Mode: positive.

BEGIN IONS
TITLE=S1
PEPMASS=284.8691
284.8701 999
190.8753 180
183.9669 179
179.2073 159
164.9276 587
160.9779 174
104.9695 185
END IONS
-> Reads as inorganic or metal-containing ion. Estimated probability 0.65. RT = 8 s

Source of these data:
Organism: Papio anubis
Acquired on: LTQ Orbitrap Velos (Thermo Scientific)
Study design: Study of how moderate maternal nutrient restriction causing intrauterine growth restriction affects fetal baboon cardiac tissue. Lipidomics of fetal heart tissue was done, with fetuses from control-fed or 70% diet-restricted mothers.
Material: fetal cardiac tissue
Dataset: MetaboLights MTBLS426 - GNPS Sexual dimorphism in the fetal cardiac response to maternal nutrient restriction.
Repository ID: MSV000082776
